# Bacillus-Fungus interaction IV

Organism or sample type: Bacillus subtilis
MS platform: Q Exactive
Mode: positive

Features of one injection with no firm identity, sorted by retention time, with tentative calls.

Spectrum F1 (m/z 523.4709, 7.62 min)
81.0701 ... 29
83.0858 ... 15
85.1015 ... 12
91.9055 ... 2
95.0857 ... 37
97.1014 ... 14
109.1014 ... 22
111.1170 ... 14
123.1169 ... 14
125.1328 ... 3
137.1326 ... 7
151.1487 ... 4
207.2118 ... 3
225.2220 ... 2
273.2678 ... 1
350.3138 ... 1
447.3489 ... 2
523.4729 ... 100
Best ion formula, uncertain: C33H63O4+. (p = 0.66).
Peaks: 81.0701 = C6H9+ | 83.0858 = C6H11+ | 85.1015 = C6H13+ | 95.0857 = C7H11+ | 97.1014 = C7H13+ | 109.1014 = C8H13+ | 111.1170 = C8H15+ | 123.1169 = C9H15+ | 125.1328 = C9H17+ | 137.1326 = C10H17+ | 151.1487 = C11H19+ | 207.2118 = C15H27+ | 225.2220 = C15H29O+ | 523.4729 = C33H63O4+ precursor

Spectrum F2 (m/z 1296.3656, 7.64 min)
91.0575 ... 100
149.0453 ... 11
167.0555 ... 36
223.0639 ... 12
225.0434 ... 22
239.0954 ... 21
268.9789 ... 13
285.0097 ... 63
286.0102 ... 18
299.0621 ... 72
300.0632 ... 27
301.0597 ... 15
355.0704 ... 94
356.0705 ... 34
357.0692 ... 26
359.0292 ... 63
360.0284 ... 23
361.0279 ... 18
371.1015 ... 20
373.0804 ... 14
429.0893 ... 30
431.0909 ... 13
Likely siloxane background ion. (p = 0.95)

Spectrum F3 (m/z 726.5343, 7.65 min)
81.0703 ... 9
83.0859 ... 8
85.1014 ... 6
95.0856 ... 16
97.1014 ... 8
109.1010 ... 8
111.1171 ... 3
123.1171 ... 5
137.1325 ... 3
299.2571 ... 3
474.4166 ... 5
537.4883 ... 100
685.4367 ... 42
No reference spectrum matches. No formula scored well. Small ions: 123.1171 C9H15+, 109.1010 C8H13+, 97.1014 C7H13+, 95.0856 C7H11+, 85.1014 C6H13+, 83.0859 C6H11+, 81.0703 C6H9+.

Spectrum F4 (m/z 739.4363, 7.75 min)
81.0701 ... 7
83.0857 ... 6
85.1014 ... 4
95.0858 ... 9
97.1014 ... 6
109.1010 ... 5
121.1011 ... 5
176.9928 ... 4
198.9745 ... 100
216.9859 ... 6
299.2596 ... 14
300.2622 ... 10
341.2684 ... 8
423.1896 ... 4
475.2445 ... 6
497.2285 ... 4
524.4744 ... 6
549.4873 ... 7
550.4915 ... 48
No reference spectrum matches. No formula scored well. Small ions: 121.1011 C9H13+, 97.1014 C7H13+, 95.0858 C7H11+, 83.0857 C6H11+, 81.0701 C6H9+.

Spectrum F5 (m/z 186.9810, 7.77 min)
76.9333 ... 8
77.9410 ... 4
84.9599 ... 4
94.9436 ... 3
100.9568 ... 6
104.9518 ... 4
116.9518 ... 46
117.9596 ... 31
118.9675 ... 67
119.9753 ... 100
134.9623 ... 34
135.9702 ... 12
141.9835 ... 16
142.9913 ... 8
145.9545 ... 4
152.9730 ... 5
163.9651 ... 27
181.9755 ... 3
Likely inorganic or metal-containing ion. (p = 0.80)

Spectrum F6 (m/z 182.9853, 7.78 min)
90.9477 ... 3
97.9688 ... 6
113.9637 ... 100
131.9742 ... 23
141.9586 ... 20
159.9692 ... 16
Likely inorganic or metal-containing ion. (p = 0.80)

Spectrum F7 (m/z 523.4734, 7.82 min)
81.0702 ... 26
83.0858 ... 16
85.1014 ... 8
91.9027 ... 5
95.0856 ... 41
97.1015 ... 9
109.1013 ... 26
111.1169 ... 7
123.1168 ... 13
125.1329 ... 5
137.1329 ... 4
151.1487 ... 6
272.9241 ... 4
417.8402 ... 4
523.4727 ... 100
Best ion formula, uncertain: C33H63O4+. (p = 0.66).
Peaks: 81.0702 = C6H9+ | 83.0858 = C6H11+ | 85.1014 = C6H13+ | 95.0856 = C7H11+ | 97.1015 = C7H13+ | 109.1013 = C8H13+ | 111.1169 = C8H15+ | 123.1168 = C9H15+ | 125.1329 = C9H17+ | 137.1329 = C10H17+ | 151.1487 = C11H19+ | 523.4727 = C33H63O4+ precursor

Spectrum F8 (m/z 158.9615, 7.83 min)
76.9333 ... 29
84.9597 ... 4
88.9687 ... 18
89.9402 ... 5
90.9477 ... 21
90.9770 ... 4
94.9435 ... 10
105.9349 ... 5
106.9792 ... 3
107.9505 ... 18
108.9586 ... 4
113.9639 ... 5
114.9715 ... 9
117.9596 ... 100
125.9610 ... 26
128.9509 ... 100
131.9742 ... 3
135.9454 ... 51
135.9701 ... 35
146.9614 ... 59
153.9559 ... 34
Likely inorganic or metal-containing ion. (p = 0.80)

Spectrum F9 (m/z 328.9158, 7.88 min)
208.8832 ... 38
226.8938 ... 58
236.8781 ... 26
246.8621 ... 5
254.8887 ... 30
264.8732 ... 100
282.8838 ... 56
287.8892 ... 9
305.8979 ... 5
Likely inorganic or metal-containing ion. (p = 0.80)

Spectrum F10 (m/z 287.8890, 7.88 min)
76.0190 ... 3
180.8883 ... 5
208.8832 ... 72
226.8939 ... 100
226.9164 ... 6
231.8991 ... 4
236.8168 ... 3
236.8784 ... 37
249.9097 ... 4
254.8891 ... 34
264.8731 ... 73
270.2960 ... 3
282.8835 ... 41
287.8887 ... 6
Likely inorganic or metal-containing ion. (p = 0.80)

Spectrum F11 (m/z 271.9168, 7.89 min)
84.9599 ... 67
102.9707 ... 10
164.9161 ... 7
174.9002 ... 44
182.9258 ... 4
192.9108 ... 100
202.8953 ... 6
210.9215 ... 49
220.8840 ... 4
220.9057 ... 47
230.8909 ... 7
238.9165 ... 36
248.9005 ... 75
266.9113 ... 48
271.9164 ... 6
Likely inorganic or metal-containing ion. (p = 0.80)

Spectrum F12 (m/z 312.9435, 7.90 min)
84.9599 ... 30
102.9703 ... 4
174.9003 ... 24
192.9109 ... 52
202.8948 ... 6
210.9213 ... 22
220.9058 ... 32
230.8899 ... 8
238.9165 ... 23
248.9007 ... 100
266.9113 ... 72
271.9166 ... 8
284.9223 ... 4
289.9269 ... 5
Likely inorganic or metal-containing ion. (p = 0.80)

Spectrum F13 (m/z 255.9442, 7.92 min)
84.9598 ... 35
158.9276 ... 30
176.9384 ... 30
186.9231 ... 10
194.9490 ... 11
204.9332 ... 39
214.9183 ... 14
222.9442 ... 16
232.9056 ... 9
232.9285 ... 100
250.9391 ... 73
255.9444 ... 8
Likely inorganic or metal-containing ion. (p = 0.80)

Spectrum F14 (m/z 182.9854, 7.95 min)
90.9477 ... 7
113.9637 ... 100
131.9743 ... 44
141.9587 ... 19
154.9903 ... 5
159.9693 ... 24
Likely inorganic or metal-containing ion. (p = 0.80)

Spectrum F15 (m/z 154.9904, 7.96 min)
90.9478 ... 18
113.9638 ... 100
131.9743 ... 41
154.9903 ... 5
Likely inorganic or metal-containing ion. (p = 0.80)
